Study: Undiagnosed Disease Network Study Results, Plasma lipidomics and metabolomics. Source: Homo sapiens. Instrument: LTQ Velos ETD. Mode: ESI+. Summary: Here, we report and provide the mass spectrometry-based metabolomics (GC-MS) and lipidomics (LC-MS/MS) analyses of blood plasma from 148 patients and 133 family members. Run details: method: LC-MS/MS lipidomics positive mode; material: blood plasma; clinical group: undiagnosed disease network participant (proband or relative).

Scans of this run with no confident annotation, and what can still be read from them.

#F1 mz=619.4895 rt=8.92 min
[337.235]=4.2[C18H34NaO4+] [338.239]=2.7 [339.251]=54.2[C18H36NaO4+] [619.491]=100.0[precursor]
-> Best ion formula, uncertain: C36H68NaO6+. Estimated probability 0.61.

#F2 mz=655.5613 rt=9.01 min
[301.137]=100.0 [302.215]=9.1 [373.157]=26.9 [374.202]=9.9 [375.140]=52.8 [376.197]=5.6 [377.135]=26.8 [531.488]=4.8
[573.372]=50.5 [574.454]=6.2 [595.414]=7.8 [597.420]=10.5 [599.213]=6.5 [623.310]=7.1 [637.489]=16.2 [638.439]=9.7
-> Best ion formula, uncertain: C38H75N2O6+. A better scan would help confirm this.

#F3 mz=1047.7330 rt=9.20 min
[104.107]=47.0[C5H14NO+] [184.073]=79.5[C5H15NO4P+] [506.361]=17.2[C26H53NO6P+] [524.371]=100.0
-> The ion is C52H109N2O14P2+. Likely class: Glycerophospholipids. Estimated probability 0.99.

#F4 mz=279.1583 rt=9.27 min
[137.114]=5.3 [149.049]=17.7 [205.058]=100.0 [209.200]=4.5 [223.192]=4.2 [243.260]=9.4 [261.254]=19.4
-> The ion is C16H23O4+. A better scan would help confirm this. Some main peaks are unassigned, so the spectrum may be mixed.

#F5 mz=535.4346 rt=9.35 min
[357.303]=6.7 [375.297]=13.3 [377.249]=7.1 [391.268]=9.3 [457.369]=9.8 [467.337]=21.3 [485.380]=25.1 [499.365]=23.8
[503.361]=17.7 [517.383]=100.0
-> Best ion formula, uncertain: C33H59O5+. A better scan would help confirm this. Some main peaks are unassigned, so the spectrum may be mixed.

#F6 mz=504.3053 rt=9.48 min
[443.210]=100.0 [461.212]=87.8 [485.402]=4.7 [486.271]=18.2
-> Best ion formula, uncertain: C23H48NNaO7P+. A better scan would help confirm this. Some main peaks are unassigned, so the spectrum may be mixed.

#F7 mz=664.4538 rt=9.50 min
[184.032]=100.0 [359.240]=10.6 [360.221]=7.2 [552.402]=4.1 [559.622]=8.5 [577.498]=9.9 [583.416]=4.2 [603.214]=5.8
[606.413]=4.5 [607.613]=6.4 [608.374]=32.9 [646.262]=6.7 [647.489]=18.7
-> Best ion formula, uncertain: C34H67NO9P+. A better scan would help confirm this.

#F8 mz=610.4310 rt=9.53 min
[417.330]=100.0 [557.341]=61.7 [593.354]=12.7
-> The ion is C34H60NO8+. A better scan would help confirm this.

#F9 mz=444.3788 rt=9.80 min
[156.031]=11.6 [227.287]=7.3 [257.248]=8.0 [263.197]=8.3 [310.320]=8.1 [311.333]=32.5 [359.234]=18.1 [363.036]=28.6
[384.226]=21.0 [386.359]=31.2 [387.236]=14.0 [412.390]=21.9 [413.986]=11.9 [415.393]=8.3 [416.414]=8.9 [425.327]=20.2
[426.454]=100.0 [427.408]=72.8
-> Reads as siloxane background ion. A better scan would help confirm this. Estimated probability 0.93.

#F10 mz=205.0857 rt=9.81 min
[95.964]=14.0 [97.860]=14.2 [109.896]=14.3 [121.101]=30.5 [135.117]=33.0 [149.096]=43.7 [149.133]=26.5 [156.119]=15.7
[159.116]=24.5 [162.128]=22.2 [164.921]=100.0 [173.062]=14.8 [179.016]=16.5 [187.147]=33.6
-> Best ion formula, uncertain: C12H13O3+. A better scan would help confirm this.

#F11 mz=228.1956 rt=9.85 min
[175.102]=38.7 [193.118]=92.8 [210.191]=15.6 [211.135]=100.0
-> Best ion formula, uncertain: C13H26NO2+. Some main peaks are unassigned, so the spectrum may be mixed.

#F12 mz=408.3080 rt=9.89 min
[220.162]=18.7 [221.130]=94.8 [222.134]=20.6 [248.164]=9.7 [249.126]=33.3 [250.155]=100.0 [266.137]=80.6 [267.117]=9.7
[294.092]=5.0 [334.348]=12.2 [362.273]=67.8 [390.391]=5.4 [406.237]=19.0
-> Best ion formula, uncertain: C22H43NNaO4+. This ion alone may not settle the call.

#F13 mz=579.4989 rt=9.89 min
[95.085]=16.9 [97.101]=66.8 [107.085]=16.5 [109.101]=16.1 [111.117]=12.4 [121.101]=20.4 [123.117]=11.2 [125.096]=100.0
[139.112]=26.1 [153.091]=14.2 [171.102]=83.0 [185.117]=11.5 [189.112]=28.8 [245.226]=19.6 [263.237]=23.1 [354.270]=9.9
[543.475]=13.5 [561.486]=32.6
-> Ranked ion formulas (unconfirmed): C36H67O5+, score 0.89. Assuming C36H67O5+: peaks explained: 561.486 C36H65O4+, 543.475 C36H63O3+, 263.237 C18H31O+, 245.226 C18H29+, 189.112 C9H17O4+, 185.117 C10H17O3+, 171.102 C9H15O3+, 153.091 C9H13O2+, 139.112 C9H15O+, 125.096 C8H13O+, 123.117 C9H15+, 121.101 C9H13+, 111.117 C8H15+, 109.101 C8H13+, 107.085 C8H11+, 97.101 C7H13+, 95.085 C7H11+.

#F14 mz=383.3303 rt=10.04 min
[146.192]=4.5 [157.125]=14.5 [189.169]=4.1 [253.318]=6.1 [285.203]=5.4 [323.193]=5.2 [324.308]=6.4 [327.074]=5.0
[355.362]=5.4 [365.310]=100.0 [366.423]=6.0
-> Best ion formula, uncertain: C27H43O+. A better scan would help confirm this.

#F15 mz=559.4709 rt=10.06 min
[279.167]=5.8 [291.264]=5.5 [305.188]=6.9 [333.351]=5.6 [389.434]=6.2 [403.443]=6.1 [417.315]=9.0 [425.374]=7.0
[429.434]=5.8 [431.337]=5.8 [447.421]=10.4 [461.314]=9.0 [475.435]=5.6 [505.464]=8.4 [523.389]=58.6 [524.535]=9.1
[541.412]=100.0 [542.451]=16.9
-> The ion is C36H63O4+. A better scan would help confirm this. Some main peaks are unassigned, so the spectrum may be mixed.

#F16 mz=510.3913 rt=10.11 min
[104.107]=100.0[C5H14NO+] [184.073]=20.8[C5H15NO4P+] [510.392]=65.5[precursor]
-> Likely the lipid LPC O-18:0 (C26H56NO6P, [M+H]+). Estimated probability 0.75.

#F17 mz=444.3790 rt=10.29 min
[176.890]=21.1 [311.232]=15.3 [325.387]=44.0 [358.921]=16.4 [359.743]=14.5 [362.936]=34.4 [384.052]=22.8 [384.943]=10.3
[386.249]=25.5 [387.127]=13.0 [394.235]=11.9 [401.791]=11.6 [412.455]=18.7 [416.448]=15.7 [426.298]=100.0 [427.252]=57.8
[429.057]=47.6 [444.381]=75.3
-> Reads as siloxane background ion. A better scan would help confirm this. Estimated probability 0.93.

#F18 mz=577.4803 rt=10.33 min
[279.209]=4.2 [297.205]=13.0 [405.362]=11.1 [419.370]=17.1 [435.346]=4.7[C27H47O4+] [523.454]=8.0 [541.472]=10.7 [559.470]=100.0[C36H63O4+ (loss of H2O)]
[577.472]=24.4
-> Best ion formula, uncertain: C36H65O5+. A better scan would help confirm this. Estimated probability 0.87.

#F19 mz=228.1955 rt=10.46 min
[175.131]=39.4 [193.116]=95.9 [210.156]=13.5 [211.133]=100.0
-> Best ion formula, uncertain: C13H26NO2+. A better scan would help confirm this. Some main peaks are unassigned, so the spectrum may be mixed.

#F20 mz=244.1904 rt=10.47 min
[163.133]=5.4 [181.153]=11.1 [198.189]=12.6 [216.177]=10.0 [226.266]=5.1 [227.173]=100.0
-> Best ion formula, uncertain: C13H26NO3+. A better scan would help confirm this. Some main peaks are unassigned, so the spectrum may be mixed.

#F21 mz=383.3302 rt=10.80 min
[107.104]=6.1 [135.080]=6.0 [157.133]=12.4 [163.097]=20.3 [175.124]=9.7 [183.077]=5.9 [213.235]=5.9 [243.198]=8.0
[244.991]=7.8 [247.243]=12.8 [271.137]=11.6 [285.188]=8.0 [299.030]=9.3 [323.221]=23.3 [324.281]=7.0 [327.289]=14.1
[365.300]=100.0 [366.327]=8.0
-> By mass alone: 163.097 C8H11N4+, 157.133 C8H17N2O+, 135.080 C9H11O+.

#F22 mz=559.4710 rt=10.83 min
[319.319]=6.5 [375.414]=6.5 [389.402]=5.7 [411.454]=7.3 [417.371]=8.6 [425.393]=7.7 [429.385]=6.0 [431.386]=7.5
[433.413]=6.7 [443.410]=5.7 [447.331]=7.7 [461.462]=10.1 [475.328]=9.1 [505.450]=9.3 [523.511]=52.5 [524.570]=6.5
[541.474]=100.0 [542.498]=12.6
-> The ion is C36H63O4+. A better scan would help confirm this. Some main peaks are unassigned, so the spectrum may be mixed.

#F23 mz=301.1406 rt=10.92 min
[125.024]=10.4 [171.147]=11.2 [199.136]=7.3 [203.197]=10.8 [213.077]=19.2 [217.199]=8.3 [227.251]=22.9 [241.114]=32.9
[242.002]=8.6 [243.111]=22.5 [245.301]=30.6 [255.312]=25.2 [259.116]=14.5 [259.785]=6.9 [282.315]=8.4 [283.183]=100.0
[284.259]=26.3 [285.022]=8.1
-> Best ion formula, uncertain: C16H22NaO4+. A better scan would help confirm this. Some main peaks are unassigned, so the spectrum may be mixed.

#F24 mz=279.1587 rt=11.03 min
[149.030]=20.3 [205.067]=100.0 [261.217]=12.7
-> The ion is C16H23O4+. A better scan would help confirm this. Some main peaks are unassigned, so the spectrum may be mixed.

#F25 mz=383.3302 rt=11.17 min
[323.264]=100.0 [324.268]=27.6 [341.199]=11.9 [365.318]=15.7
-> Best ion formula, uncertain: C27H43O+. A better scan would help confirm this. Some main peaks are unassigned, so the spectrum may be mixed.
